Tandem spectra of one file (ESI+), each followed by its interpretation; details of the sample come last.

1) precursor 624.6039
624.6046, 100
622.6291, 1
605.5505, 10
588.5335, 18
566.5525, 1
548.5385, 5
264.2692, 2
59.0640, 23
Reads as inorganic or metal-containing ion. Retention time: 444 s.

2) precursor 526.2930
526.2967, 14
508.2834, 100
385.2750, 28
Probably LPE 22:6, C27H44NO7P, as [M+H]+. A better scan would help confirm this. Retention time: 431 s.
Peak formulas, by exact mass: m/z 385.2750 C25H37O3+; m/z 508.2834 C27H43NO6P+; m/z 526.2967 precursor

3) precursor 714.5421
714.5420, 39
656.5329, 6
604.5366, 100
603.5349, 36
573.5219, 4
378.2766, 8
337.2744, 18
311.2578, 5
Best ion formula, uncertain: C40H77NO7P+. A better scan would help confirm this. Retention time: 419 s.
Peak formulas, by exact mass: m/z 311.2578 C19H35O3+; m/z 337.2744 C21H37O3+; m/z 378.2766 C19H41NO4P+; m/z 573.5219 C38H69O3+; m/z 603.5349 C39H71O4+; m/z 714.5420 precursor

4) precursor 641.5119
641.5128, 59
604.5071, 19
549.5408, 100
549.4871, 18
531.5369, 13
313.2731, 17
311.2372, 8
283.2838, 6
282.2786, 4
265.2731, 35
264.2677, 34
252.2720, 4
Likely formula C41H68O5 ([M+H]+, ion C41H69O5+). A better scan would help confirm this. Retention time: 446 s.
Peak formulas, by exact mass: m/z 311.2372 C22H31O+; m/z 313.2731 C19H37O3+; m/z 549.4871 C35H65O4+; m/z 641.5128 precursor

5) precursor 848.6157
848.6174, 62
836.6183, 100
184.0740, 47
Best ion formula, uncertain: C49H87NO8P+. Retention time: 420 s.
Peak formulas, by exact mass: m/z 184.0740 C5H15NO4P+; m/z 848.6174 precursor

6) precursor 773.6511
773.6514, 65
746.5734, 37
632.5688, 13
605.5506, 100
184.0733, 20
Best ion formula, uncertain: C44H90N2O6P+. A better scan would help confirm this. Retention time: 445 s.

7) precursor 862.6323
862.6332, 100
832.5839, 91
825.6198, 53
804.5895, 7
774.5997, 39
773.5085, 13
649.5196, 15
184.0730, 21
Probably PC 42:6, C50H88NO8P, as [M+H]+. Retention time: 425 s.
Peak formulas, by exact mass: m/z 184.0730 C5H15NO4P+; m/z 804.5895 C47H83NO7P+; m/z 832.5839 C48H83NO8P+; m/z 862.6332 precursor

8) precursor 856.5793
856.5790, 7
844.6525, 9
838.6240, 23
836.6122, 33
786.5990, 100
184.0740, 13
Best ion formula, uncertain: C48H84NNaO8P+. A better scan would help confirm this. Retention time: 410 s.

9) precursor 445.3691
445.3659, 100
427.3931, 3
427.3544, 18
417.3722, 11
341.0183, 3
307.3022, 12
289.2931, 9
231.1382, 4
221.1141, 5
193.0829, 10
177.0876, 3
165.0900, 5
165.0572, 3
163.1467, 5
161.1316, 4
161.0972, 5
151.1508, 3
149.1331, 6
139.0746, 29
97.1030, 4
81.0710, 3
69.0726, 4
Composition C29H49O3+; not identified further. A better scan would help confirm this. Retention time: 406 s.

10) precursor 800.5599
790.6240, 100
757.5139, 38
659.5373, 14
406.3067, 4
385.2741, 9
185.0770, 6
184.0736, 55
Best ion formula, uncertain: C47H79NO7P+. A better scan would help confirm this. Retention time: 442 s.

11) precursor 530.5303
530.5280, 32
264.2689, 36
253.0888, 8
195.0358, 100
Best ion formula, uncertain: C36H68NO+. Much of the strong signal is not assigned to this ion. Retention time: 446 s.

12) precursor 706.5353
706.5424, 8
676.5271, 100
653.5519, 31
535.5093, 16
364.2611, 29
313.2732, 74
Best ion formula, uncertain: C38H77NO8P+. Likely class: Glycerophospholipids. Retention time: 424 s.
Peak formulas, by exact mass: m/z 313.2732 C19H37O3+; m/z 364.2611 C18H39NO4P+; m/z 535.5093 C35H67O3+; m/z 676.5271 C37H75NO7P+; m/z 706.5424 precursor

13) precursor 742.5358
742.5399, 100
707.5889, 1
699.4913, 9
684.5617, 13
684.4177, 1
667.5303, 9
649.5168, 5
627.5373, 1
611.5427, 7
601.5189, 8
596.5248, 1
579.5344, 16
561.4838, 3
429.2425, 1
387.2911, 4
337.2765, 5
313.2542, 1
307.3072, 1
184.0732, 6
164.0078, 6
Best ion formula, uncertain: C39H78NNaO8P+. Likely class: Glycerophospholipids. Retention time: 440 s.
Peak formulas, by exact mass: m/z 164.0078 C2H8NNaO4P+; m/z 313.2542 C22H33O+; m/z 337.2765 C24H35N+•; m/z 387.2911 C25H39O3+; m/z 561.4838 C34H66NaO4+; m/z 601.5189 C37H70NaO4+; m/z 649.5168 C36H74O7P+; m/z 699.4913 C37H73NaO8P+; m/z 742.5399 precursor

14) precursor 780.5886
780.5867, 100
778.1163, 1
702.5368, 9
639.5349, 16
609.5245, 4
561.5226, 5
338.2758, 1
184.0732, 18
Best ion formula, uncertain: C45H83NO7P+. A better scan would help confirm this. Retention time: 407 s.
Peak formulas, by exact mass: m/z 184.0732 C5H15NO4P+; m/z 561.5226 C37H69O3+; m/z 702.5368 C43H75O5P+•; m/z 780.5867 precursor

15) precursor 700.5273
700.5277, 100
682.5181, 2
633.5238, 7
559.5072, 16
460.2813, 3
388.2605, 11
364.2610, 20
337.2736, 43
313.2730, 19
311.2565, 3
Tentatively the lipid PE O-34:3 (C39H74NO7P, [M+H]+). Retention time: 401 s.
Peak formulas, by exact mass: m/z 313.2730 C19H37O3+; m/z 337.2736 C21H37O3+; m/z 364.2610 C18H39NO4P+; m/z 388.2605 C20H39NO4P+; m/z 460.2813 C23H43NO6P+; m/z 559.5072 C37H67O3+; m/z 633.5238 C36H74O6P+; m/z 682.5181 C39H73NO6P+; m/z 700.5277 precursor

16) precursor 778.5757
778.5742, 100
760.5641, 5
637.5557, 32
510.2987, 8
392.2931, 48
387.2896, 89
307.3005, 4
Tentatively the lipid PE O-40:6 (C45H80NO7P, [M+H]+). Retention time: 441 s.
Peak formulas, by exact mass: m/z 307.3005 C21H39O+; m/z 387.2896 C25H39O3+; m/z 510.2987 C27H45NO6P+; m/z 637.5557 C43H73O3+; m/z 760.5641 C45H79NO6P+; m/z 778.5742 precursor

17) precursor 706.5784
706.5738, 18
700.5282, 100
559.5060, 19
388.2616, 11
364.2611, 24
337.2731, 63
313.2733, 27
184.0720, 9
Best ion formula, uncertain: C39H81NO7P+. Likely class: Glycerophospholipids. Retention time: 401 s.
Peak formulas, by exact mass: m/z 313.2733 C19H37O3+; m/z 337.2731 C21H37O3+; m/z 364.2611 C18H39NO4P+; m/z 559.5060 C37H67O3+; m/z 706.5738 precursor

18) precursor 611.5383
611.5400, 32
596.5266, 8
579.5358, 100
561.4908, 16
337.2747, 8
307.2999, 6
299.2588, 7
Reads as inorganic or metal-containing ion. Retention time: 439 s.

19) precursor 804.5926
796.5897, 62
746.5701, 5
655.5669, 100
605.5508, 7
Best ion formula, uncertain: C47H83NO7P+. A better scan would help confirm this. Retention time: 445 s.
Peak formulas, by exact mass: m/z 605.5508 C39H73O4+; m/z 655.5669 C43H75O4+

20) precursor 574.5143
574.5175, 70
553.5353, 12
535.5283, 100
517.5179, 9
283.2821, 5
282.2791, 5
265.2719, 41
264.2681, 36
Best ion formula, uncertain: C35H69NNaO3+. Another ion of the same compound would help confirm this. Retention time: 429 s.

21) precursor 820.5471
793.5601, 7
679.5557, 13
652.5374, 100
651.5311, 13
Best ion formula, uncertain: C46H79NO9P+. Retention time: 415 s.

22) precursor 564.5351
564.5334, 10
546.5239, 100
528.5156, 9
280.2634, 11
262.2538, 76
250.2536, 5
Tentatively the lipid Cer 36:2;O2 (C36H69NO3, [M+H]+). Retention time: 418 s.
Peak formulas, by exact mass: m/z 250.2536 C17H32N+; m/z 262.2538 C18H32N+; m/z 280.2634 C18H34NO+; m/z 528.5156 C36H66NO+; m/z 546.5239 C36H68NO2+; m/z 564.5334 precursor

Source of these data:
Source: Rattus norvegicus
Preparation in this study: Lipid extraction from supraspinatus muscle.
Run details: material: supraspinatus muscle; time: 0 days after surgery; health: rotator cuff tear; setting: right shoulder
Dataset: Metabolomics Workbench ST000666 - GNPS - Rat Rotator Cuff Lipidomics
